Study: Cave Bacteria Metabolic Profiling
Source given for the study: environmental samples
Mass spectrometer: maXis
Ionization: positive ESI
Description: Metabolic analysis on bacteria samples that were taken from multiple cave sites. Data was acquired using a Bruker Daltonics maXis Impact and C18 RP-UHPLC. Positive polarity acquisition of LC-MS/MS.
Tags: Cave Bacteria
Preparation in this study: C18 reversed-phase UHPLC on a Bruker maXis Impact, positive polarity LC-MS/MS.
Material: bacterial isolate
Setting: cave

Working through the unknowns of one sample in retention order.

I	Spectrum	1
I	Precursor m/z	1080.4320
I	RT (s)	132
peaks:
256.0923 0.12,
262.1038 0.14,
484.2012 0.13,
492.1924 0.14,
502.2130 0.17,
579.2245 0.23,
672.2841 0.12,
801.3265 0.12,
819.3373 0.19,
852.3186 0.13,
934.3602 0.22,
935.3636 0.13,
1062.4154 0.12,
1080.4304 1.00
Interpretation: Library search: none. Formula: undetermined. Neutral losses: H2O to 1062.4154.

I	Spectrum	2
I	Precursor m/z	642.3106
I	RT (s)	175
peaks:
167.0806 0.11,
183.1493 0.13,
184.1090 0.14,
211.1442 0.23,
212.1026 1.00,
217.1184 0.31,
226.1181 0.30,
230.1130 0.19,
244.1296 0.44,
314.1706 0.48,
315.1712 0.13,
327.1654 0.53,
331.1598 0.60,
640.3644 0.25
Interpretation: Ion C27H44N7O11+, likely [M+H]+ of C27H43N7O11; structure open. This scan alone may not settle the call.
Annotated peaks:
- 167.0806 C8H11N2O2+
- 183.1493 C10H19N2O+
- 184.1090 C8H14N3O2+
- 211.1442 C11H19N2O2+
- 212.1026 C9H14N3O3+
- 226.1181 C10H16N3O3+

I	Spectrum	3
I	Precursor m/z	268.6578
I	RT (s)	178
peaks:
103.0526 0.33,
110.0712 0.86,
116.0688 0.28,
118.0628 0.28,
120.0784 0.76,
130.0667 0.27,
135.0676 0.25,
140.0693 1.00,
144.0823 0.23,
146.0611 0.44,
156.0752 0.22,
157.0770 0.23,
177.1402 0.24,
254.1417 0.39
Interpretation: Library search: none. Formula: undetermined.

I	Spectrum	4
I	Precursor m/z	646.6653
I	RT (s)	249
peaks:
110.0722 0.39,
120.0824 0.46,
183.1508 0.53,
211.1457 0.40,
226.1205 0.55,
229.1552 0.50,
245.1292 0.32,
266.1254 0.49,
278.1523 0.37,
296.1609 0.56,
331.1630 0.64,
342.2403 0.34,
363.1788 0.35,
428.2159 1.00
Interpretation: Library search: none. Formula: undetermined.

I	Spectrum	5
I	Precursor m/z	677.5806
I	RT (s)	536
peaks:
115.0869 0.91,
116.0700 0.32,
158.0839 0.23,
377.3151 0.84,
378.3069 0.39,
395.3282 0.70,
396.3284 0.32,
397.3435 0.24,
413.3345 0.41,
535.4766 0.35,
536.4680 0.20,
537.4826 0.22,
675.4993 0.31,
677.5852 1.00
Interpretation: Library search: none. Formula: undetermined. By mass alone: 116.0700 C5H10NO2+, 115.0869 C5H11N2O+.
